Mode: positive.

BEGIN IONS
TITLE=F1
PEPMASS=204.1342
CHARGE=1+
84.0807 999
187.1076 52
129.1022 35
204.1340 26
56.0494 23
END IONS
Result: [M+H]+ of C8H17N3O3; a weak lead is lysylglycine, NCCCCC(N)C(=O)NCC(=O)O or something close to it. Class: Carboxylic acids and derivatives. (p = 0.67). Observed at 907 s. Collision energy 50.
Fragment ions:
  84.0807 = C5H10N+
  187.1076 = C8H15N2O3+ loss of NH3
  204.1340 = C8H18N3O3+ precursor
Candidates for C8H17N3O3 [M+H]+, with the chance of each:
  lysylglycine, NCCCCC(N)C(=O)NCC(=O)O: 0.67
  none of these: 0.33

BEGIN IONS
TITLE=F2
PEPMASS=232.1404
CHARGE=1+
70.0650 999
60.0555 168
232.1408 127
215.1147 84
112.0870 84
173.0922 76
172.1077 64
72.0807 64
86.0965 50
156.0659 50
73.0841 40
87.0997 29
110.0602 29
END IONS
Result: [M+H]+ of C8H17N5O3; a weak lead is Arginylglycine, N=C(N)NCCCC(N)C(=O)NCC(=O)O or something close to it. Class: Carboxylic acids and derivatives. (p = 0.64). Observed at 907 s. Collision energy 50.
Fragment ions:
  70.0650 = C4H8N+
  72.0807 = C4H10N+
  86.0965 = C5H12N+
  112.0870 = C5H10N3+
  172.1077 = C7H14N3O2+ loss of CH4N2O
  173.0922 = C7H13N2O3+ loss of CH5N3
  232.1408 = C8H18N5O3+ precursor
Candidates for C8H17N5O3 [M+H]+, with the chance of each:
  Arginylglycine, N=C(N)NCCCC(N)C(=O)NCC(=O)O: 0.64
  none of these: 0.36

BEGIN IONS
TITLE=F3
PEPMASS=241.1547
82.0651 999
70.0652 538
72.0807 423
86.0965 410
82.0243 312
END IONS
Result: Likely formula C12H20N2O3 ([M+H]+, ion C12H21N2O3+). Class: Carboxylic acids and derivatives. (p = 0.86). Observed at 908 s. Collision energy 50.
Fragment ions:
  70.0652 = C4H8N+
  72.0807 = C4H10N+
  82.0651 = C5H8N+
  86.0965 = C5H12N+

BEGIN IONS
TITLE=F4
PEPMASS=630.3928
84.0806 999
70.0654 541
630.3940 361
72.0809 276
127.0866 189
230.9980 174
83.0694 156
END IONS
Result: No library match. Formula: undetermined. By mass alone: 127.0866 C6H11N2O+, 84.0806 C5H10N+, 72.0809 C4H10N+, 70.0654 C4H8N+. Possible markers: 84.0806 (lysine or pipecolate immonium), 70.0654 (proline immonium). Observed at 908 s. Collision energy 50.

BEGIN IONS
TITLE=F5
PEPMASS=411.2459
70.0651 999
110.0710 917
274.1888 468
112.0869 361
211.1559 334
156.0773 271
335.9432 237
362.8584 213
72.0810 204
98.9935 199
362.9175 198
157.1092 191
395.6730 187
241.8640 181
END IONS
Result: [M+H]+ of C17H30N8O4; a weak lead is CC(C)C(NC(=O)C(N)CCCN=C(N)N)C(=O)NC(Cc1cnc[nH]1)C(=O)O or something close to it. Class: Polypeptides. (p = 0.64). Observed at 909 s. Collision energy 50.
Fragment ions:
  70.0651 = C4H8N+
  72.0810 = C4H10N+
  110.0710 = C5H8N3+
  112.0869 = C5H10N3+
  156.0773 = C6H10N3O2+
  211.1559 = C10H19N4O+
Candidates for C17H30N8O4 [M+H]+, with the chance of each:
  CC(C)C(NC(=O)C(N)CCCN=C(N)N)C(=O)NC(Cc1cnc[nH]1)C(=O)O: 0.64
  none of these: 0.36

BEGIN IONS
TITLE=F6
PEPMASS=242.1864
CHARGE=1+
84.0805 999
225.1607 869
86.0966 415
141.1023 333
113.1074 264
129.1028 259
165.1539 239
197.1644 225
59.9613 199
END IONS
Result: Likely formula C12H23N3O2 ([M+H]+, ion C12H24N3O2+). (p = 0.74). Observed at 910 s. Collision energy 50.
Fragment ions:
  84.0805 = C5H10N+
  86.0966 = C5H12N+
  113.1074 = C6H13N2+
  129.1028 = C6H13N2O+
  141.1023 = C7H13N2O+
  197.1644 = C11H21N2O+ loss of CH3NO
Candidates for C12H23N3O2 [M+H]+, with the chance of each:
  3-(4-aminobutyl)-6-(2-methylpropyl)piperazine-2,5-dione, CC(C)CC1NC(=O)C(CCCCN)NC1=O: 0.23
  3-(4-aminobutyl)-6-[(2S)-butan-2-yl]piperazine-2,5-dione, CCC(C)C1NC(=O)C(CCCCN)NC1=O (in silico): 0.04
  none of these: 0.73

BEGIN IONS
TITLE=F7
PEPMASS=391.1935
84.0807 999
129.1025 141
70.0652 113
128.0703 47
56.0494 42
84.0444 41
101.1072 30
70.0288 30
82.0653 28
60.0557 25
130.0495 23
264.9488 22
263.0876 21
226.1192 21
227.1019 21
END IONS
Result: Best ion formula, uncertain: C14H27N6O7+. (p = 0.50) The spectrum may be mixed. Observed at 910 s. Collision energy 50.
Fragment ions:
  56.0494 = C3H6N+
  70.0652 = C4H8N+
  84.0444 = C4H6NO+
  84.0807 = C5H10N+
  128.0703 = C6H10NO2+
  129.1025 = C6H13N2O+

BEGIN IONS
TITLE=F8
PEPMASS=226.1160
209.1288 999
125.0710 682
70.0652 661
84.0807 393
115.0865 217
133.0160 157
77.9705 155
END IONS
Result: Likely formula C8H17N3O3 ([M+Na]+, ion C8H17N3NaO3+). Class: Carboxylic acids and derivatives. Another ion of the same compound would help confirm this. (p = 0.92) The spectrum may be mixed. Observed at 910 s. Collision energy 50.
Fragment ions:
  70.0652 = C4H8N+
  84.0807 = C5H10N+
  115.0865 = C5H11N2O+
  125.0710 = C6H9N2O+

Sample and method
Sample origin: Escherichia coli
Mass spectrometer: Thermo Orbitrap Exploris 240
Dose: 4x MIC
Material: culture supernatant
Time: 4 h
Strain: clinical isolate
Dataset: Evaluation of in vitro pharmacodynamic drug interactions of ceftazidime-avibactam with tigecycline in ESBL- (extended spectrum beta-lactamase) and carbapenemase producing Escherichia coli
